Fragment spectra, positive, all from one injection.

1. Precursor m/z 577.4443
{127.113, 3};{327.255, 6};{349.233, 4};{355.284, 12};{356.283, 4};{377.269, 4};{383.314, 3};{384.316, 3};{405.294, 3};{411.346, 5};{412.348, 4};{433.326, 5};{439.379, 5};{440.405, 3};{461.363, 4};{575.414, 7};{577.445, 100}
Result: Tentative composition C33H62NaO6+. RT 11.7 min.
Assigned peaks: 349.233 = C19H34NaO4+; 355.284 = C21H39O4+; 405.294 = C23H42NaO4+ (loss of C10H20O2); 411.346 = C25H47O4+ (loss of C8H15NaO2); 433.326 = C25H46NaO4+ (loss of C8H16O2); 439.379 = C27H51O4+ (loss of C6H11NaO2); 577.445 = precursor

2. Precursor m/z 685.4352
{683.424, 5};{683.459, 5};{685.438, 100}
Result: Composition C42H63NaO4P+; not identified further. Another ion of the same compound would help confirm this. RT 11.7 min.

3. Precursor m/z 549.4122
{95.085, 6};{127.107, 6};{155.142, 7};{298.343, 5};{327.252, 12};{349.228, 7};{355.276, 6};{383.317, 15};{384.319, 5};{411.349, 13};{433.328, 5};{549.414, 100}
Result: Tentative composition C31H58NaO6+. A better scan would help confirm this. RT 11.2 min.

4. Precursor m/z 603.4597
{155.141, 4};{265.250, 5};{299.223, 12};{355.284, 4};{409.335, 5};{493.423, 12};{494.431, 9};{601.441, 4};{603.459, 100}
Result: Tentative composition C35H64NaO6+. RT 11.8 min.
Assigned peaks: 355.284 = C21H39O4+; 603.459 = precursor

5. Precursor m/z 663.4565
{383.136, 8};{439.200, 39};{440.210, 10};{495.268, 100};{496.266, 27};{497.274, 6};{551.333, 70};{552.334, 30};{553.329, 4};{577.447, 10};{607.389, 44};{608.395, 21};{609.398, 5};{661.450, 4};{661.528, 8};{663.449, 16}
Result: Composition C42H64O4P+; not identified further. RT 11.8 min.

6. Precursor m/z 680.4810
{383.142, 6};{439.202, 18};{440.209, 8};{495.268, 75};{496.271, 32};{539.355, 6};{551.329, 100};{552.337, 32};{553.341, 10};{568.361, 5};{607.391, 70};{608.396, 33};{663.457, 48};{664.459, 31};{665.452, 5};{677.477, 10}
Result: Likely Tris(2,4-di-tert-butylphenyl)phosphate, CC(C)(C)c1ccc(OP(=O)(Oc2ccc(C(C)(C)C)cc2C(C)(C)C)Oc2ccc(C(C)(C)C)cc2C(C)(C)C)c(C(C)(C)C)c1 (C42H63O4P, [M+NH4]+). Likely class: Organic phosphoric acids and derivatives. RT 11.8 min.
Assigned peaks: 439.202 = C26H32O4P+; 551.329 = C34H48O4P+ (loss of C8H19N); 552.337 = C34H49O4P+•; 607.391 = C38H56O4P+ (loss of C4H11N); 664.459 = C42H65O4P+•
Ranked candidates for C42H63O4P [M+NH4]+: Tris(2,4-di-tert-butylphenyl)phosphate, CC(C)(C)c1ccc(OP(=O)(Oc2ccc(C(C)(C)C)cc2C(C)(C)C)Oc2ccc(C(C)(C)C)cc2C(C)(C)C)c(C(C)(C)C)c1, p=80%; not listed, p=20%

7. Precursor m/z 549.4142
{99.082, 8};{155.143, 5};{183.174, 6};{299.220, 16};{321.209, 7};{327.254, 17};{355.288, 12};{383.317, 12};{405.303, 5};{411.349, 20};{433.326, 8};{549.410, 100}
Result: Tentative composition C31H58NaO6+. A better scan would help confirm this. RT 11.2 min.

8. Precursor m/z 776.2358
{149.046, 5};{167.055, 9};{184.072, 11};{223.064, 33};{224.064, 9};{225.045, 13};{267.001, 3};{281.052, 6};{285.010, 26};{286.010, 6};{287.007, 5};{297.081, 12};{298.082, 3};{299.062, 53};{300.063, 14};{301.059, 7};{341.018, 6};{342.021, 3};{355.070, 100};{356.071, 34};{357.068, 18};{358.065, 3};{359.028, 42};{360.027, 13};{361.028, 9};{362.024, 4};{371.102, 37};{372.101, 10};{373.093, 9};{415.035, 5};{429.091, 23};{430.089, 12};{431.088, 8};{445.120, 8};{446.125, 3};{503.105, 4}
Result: Reads as siloxane background ion. RT 10.5 min.

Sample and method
Source given for the study: food metagenome
Instrument: maXis
Preparation in this study: Ethanol extraction of food and beverage samples; C18 reversed-phase UHPLC; Bruker maXis Impact Q-TOF; positive polarity LC-MS/MS with ramped collision energies.
Study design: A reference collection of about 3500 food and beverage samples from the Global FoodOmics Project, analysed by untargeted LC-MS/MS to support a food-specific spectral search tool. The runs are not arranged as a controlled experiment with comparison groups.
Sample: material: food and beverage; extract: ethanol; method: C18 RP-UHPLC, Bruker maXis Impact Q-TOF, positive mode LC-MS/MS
Dataset: Global Foodomics dataset 3500
Keywords: food
Accession: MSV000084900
